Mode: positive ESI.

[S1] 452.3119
Very strong [above 70% of base peak]: 280.2991 [C19H38N+]
Medium [10-30%]: 281.3014, 298.3097 [C19H40NO+], 378.2742 [C19H41NO4P+], 452.3088 [precursor]
Weak [below 10%]: 153.9588, 155.0103, 173.0250, 209.1323, 278.2881, 295.1903, 299.3135, 313.2729 [C19H37O3+], 355.2104, 379.2851, 434.3030 [C22H45NO5P+]
Interpretation: Likely the lipid LPE O-17:1 (C22H46NO6P, [M+H]+). tR 6.5 min.

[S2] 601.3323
Very strong [above 70% of base peak]: 341.3040 [C21H41O3+]
Medium [10-30%]: 155.0100, 342.3073
Weak [below 10%]: 98.9831 [H4O4P+], 109.0279, 109.1011, 121.0995, 173.0196 [C3H10O6P+], 261.0342, 267.2691 [C18H35O+], 335.0726 [C9H20O11P+], 341.3509, 343.3077
Interpretation: A weak lead: LPI 18:0, C27H53O12P, [M+H]+. tR 6.5 min.

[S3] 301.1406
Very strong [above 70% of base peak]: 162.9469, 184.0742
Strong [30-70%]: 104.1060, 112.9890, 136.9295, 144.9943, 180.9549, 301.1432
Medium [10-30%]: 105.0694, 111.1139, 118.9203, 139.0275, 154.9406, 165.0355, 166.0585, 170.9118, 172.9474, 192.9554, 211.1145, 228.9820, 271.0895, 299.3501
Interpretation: Fragments with one fitting formula: 105.0694 C8H9+, 104.1060 C5H14NO+. tR 6.8 min.

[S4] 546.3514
Very strong [above 70% of base peak]: 487.2766 [C23H45NaO7P+]
Strong [30-70%]: 104.1066 [C5H14NO+], 146.9805 [C2H5NaO4P+], 488.2828
Medium [10-30%]: 121.0641 [C8H9O+], 133.0855, 165.0890, 177.1083, 184.0735, 247.2023, 291.2283, 341.3020 [C21H41O3+], 403.2289, 420.7414, 546.3523 [precursor]
Weak [below 10%]: 103.0498, 134.0892, 147.0798 [C10H11O+], 212.0521, 215.1453, 341.2403 [C16H38O5P+], 489.2769
Interpretation: Likely the lipid LPC 18:0 (C26H54NO7P, [M+Na]+). tR 6.8 min.

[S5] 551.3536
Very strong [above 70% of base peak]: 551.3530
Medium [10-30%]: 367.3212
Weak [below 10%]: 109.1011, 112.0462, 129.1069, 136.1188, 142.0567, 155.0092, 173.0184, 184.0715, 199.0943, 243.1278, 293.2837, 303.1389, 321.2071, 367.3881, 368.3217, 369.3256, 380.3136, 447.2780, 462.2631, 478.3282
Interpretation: Fragments with one fitting formula: 109.1011 C8H13+. tR 6.9 min.

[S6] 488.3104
Very strong [above 70% of base peak]: 445.2678 [C21H43NaO6P+]
Strong [30-70%]: 176.9910 [C3H7NaO5P+]
Medium [10-30%]: 195.0018 [C3H9NaO6P+], 427.2556 [C21H41NaO5P+], 446.2718, 461.2328, 488.3074 [precursor]
Weak [below 10%]: 101.0618, 120.9651, 168.9581, 184.0731, 192.9611, 210.9637, 216.8938, 218.1209, 228.9755, 294.3112 [C20H40N+], 322.8228, 327.9755, 338.9593, 402.7791, 480.2446
Interpretation: A weak lead: LPE O-18:1, C23H48NO6P, [M+Na]+. tR 7.0 min.

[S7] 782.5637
Very strong [above 70% of base peak]: 184.0730
Strong [30-70%]: 146.9812
Medium [10-30%]: 577.5076, 599.4949, 723.4951 [C41H72O8P+], 724.4901 [C40H71NO8P+], 782.5582 [precursor]
Weak [below 10%]: 111.1161 [C8H15+], 119.0823, 123.1115, 129.1069, 149.1357, 158.9648, 186.0780, 239.2321, 295.9626, 342.3198, 443.8321, 478.3226 [C24H49NO6P+], 671.0125, 744.3207, 744.9825
Interpretation: Tentative composition C44H81NO8P+. Class: Glycerophospholipids. tR 7.2 min.

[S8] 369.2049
Very strong [above 70% of base peak]: 119.0846 [C9H11+]
Medium [10-30%]: 107.0845 [C8H11+], 120.0896, 133.0639 [C9H9O+]
Weak [below 10%]: 91.0519 [C7H7+], 104.0598, 105.0686 [C8H9+], 135.0802 [C9H11O+], 142.0794, 159.1137
Interpretation: Tentative composition C23H29O4+. This scan alone may not settle the call. tR 7.3 min.

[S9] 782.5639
Very strong [above 70% of base peak]: 184.0730
Medium [10-30%]: 146.9791, 577.5212 [C37H69O4+], 599.4979, 782.5679 [precursor]
Weak [below 10%]: 107.0820, 109.1032, 173.0311, 185.0769, 239.2351 [C16H31O+], 313.2693 [C19H37O3+], 355.2080, 360.7252, 403.3496, 411.2122, 467.2450, 578.5201, 600.5029, 603.5206, 723.4969, 724.4910 [C38H72NNaO8P+], 738.0376
Interpretation: Tentative composition C42H82NNaO8P+. Class: Glycerophospholipids. tR 7.4 min.

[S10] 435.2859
Very strong [above 70% of base peak]: 169.0244 [C4H10O5P+]
Strong [30-70%]: 112.9989 [CH6O4P+]
Medium [10-30%]: 124.9956, 134.1030, 140.0640, 167.0103
Weak [below 10%]: 95.0825, 110.9715, 113.8716, 116.9853, 136.9326, 163.0232, 164.9998, 184.0790, 204.9392, 205.9735, 226.0596, 265.2110, 342.2976, 349.2874 [C19H42O3P+], 351.1362, 377.2539
Interpretation: Tentative composition C22H44O6P+. This scan alone may not settle the call. tR 7.7 min.

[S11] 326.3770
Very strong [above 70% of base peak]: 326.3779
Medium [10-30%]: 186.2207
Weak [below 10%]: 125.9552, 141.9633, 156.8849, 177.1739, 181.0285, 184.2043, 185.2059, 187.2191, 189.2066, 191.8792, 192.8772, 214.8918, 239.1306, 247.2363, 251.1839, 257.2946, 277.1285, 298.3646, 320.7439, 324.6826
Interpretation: Tentatively Didecyl-dimethylammonium, CCCCCCCCCC[N+](C)(C)CCCCCCCCCC or a related isomer (C22H48N, [M]+). tR 7.8 min.

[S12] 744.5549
Very strong [above 70% of base peak]: 184.0723
Strong [30-70%]: 603.5353 [C39H71O4+]
Medium [10-30%]: 604.5413
Weak [below 10%]: 124.9984 [C2H6O4P+], 135.1185, 137.1326 [C10H17+], 140.1290, 185.0754, 186.0807, 204.0801 [C15H10N+], 265.2520 [C18H33O+], 266.2804 [C18H36N+], 267.2674 [C18H35O+], 274.2702 [C16H36NO2+], 314.9744, 339.2933, 439.2208, 479.3447 [C25H52O6P+], 550.4844, 605.5414, 605.6205, 661.8218
Interpretation: Tentative composition C41H79NO8P+. Class: Glycerophospholipids. tR 7.9 min.

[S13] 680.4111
Very strong [above 70% of base peak]: 184.0728, 495.4028 [C30H55O5+]
Strong [30-70%]: 496.4047
Medium [10-30%]: 109.1004 [C8H13+], 155.1049 [C9H15O2+], 497.4075
Weak [below 10%]: 137.1337, 155.0072, 185.0765, 229.1421 [C12H21O4+], 242.1410, 243.1355, 261.2186 [C18H29O+], 267.2671 [C18H35O+], 341.3057, 355.3018, 414.1642, 421.2703 [C21H42O6P+], 495.2464, 496.4703 [C31H62NO3+], 622.0264, 678.4721
Interpretation: A weak lead: PS 27:1;O, C33H62NO11P, [M+H]+. tR 8.1 min.

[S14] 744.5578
Very strong [above 70% of base peak]: 184.0719
Strong [30-70%]: 603.5325 [C39H71O4+]
Medium [10-30%]: 185.0770, 265.2533 [C18H33O+], 604.5363 [C35H75NO4P+]
Weak [below 10%]: 98.1003, 99.8604, 111.1181, 138.0589, 155.0123, 182.0838, 263.2416, 264.2601, 264.9391, 339.2925, 369.2849, 449.9754, 452.6570, 478.3343, 522.8887, 602.3423, 604.3409
Interpretation: Tentative composition C41H79NO8P+. Class: Glycerophospholipids. tR 8.3 min.

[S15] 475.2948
Very strong [above 70% of base peak]: 251.0457, 307.1084 [C16H20O4P+]
Strong [30-70%]: 363.1702 [C20H28O4P+], 364.1753
Medium [10-30%]: 308.1107
Weak [below 10%]: 109.0948, 120.9026, 124.9978 [C2H6O4P+], 147.1146 [C11H15+], 153.0695 [C12H9+], 157.0173, 166.0611, 184.0738, 221.8504, 252.0500, 253.0555, 271.1517, 306.9091, 319.1900, 325.3276, 333.1289, 419.2340 [C24H36O4P+]
Interpretation: Likely formula C28H43O4P ([M+H]+, ion C28H44O4P+). Class: Organic phosphoric acids and derivatives. tR 8.3 min.
Ranked candidates for C28H43O4P [M+H]+: bis(2,4-ditert-butylphenyl) hydrogen phosphate, CC(C)(C)c1ccc(OP(=O)(O)Oc2ccc(C(C)(C)C)cc2C(C)(C)C)c(C(C)(C)C)c1, p=38%; something else, p=62%

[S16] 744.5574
Very strong [above 70% of base peak]: 184.0716
Strong [30-70%]: 603.5301 [C39H71O4+]
Medium [10-30%]: 604.5305, 605.5492 [C39H73O4+]
Weak [below 10%]: 98.9863, 123.1203, 124.9956, 247.2395 [C18H31+], 249.2564 [C18H33+], 264.2666 [C18H34N+], 265.2507 [C18H33O+], 268.9697, 337.2753, 351.2470 [C21H35O4+], 395.2664, 415.2433 [C18H40O8P+], 416.2379 [C17H39NO8P+], 437.1777, 453.6727, 508.1534, 606.6140, 622.0303
Interpretation: Likely formula C41H78NO8P ([M+H]+, ion C41H79NO8P+). Class: Glycerophospholipids. tR 8.4 min.

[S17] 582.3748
Very strong [above 70% of base peak]: 397.3662 [C25H49O3+]
Strong [30-70%]: 398.3695
Medium [10-30%]: 98.9828 [H4O4P+], 155.0099 [C3H8O5P+], 173.0201 [C3H10O6P+], 410.3612 [C25H48NO3+], 411.3645
Weak [below 10%]: 88.0399 [C3H6NO2+], 109.0995 [C8H13+], 140.9963, 184.0729, 184.2199, 192.9436, 242.0374, 298.9281, 301.1373 [C11H26O7P+], 365.3651, 367.2749, 397.4184, 399.3762, 477.3304 [C25H50O6P+], 478.3387
Interpretation: A weak lead: LPS 22:0, C28H56NO9P, [M+H]+. tR 8.5 min.

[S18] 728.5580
Very strong [above 70% of base peak]: 184.0721, 337.2726 [C21H37O3+]
Strong [30-70%]: 339.2862 [C21H39O3+]
Medium [10-30%]: 97.0987, 124.0085, 138.0577, 147.1165 [C11H15+], 165.1811, 185.0774, 186.0752, 294.3225, 307.3009, 338.2756, 339.2182, 375.7650, 391.2731, 422.0614, 478.3288 [C24H49NO6P+], 504.3442 [C26H51NO6P+], 587.5308, 657.3293, 658.2673
Interpretation: Tentative composition C41H79NO7P+. Class: Glycerophospholipids. tR 8.9 min.

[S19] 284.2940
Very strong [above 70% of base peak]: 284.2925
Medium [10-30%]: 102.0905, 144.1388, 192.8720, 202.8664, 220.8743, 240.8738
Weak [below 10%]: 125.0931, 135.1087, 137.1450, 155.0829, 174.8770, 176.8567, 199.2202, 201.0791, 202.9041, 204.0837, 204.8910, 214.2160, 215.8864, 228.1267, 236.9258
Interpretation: Tentative composition C18H38NO+. tR 9.2 min.

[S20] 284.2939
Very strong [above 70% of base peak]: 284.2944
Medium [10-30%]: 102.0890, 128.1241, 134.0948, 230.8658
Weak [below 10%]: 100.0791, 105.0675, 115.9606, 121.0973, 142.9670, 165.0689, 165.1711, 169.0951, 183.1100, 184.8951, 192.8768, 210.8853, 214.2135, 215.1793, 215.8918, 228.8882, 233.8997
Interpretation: Tentative composition C18H38NO+. tR 9.2 min.

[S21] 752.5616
Very strong [above 70% of base peak]: 184.0738, 361.2730 [C23H37O3+]
Strong [30-70%]: 392.2942
Medium [10-30%]: 135.1146 [C10H15+], 145.1034, 161.1337, 164.0121, 179.1097, 185.0732, 189.1647, 204.0826, 264.2730, 294.3124 [C20H40N+], 307.2941 [C21H39O+], 362.2730, 363.2857 [C23H39O3+], 390.2954 [C24H40NO3+], 412.7534, 504.3820, 573.5010, 575.4666, 656.5103 [C41H71NO3P+]
Interpretation: Tentative composition C43H79NO7P+. Class: Glycerophospholipids. tR 9.3 min.

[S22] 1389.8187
Very strong [above 70% of base peak]: 204.0884, 366.1418
Strong [30-70%]: 138.0552 [C7H8NO2+], 186.0768, 512.2002, 536.5027
Medium [10-30%]: 168.0652 [C8H10NO3+], 184.0754, 205.0920, 264.2696 [C18H34N+], 272.2585 [C16H34NO2+], 350.1451, 367.1431, 506.4928 [C33H64NO2+], 513.2028, 518.4937 [C34H64NO2+], 528.1983, 537.5052, 860.6166
Weak [below 10%]: 126.0530 [C6H8NO2+], 169.0681, 205.1139
Interpretation: Tentatively Fuc-GA1 t18:0/16:1, CCCCCCC=CCCCCCCCC(=O)NC(COC1OC(CO)C(OC2OC(CO)C(OC3OC(CO)C(O)C(OC4OC(CO)C(O)C(O)C4OC4OC(C)C(O)C(O)C4O)C3NC(C)=O)C(O)C2O)C(O)C1O)C(O)C(O)CCCCCCCCCCCCCC or a related isomer (C66H120N2O28, [M+H]+). Class: Sphingolipids. tR 9.4 min.
Ranked candidates for C66H120N2O28 [M+H]+: Fuc-GA1 t18:0/16:1, CCCCCCC=CCCCCCCCC(=O)NC(COC1OC(CO)C(OC2OC(CO)C(OC3OC(CO)C(O)C(OC4OC(CO)C(O)C(O)C4OC4OC(C)C(O)C(O)C4O)C3NC(C)=O)C(O)C2O)C(O)C1O)C(O)C(O)CCCCCCCCCCCCCC, p=12%; something else, p=88%

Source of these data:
Organism: Homo sapiens
Mass spectrometer: maXis
Method: organic extract, maXis
Material: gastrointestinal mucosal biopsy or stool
Project: Human dataset
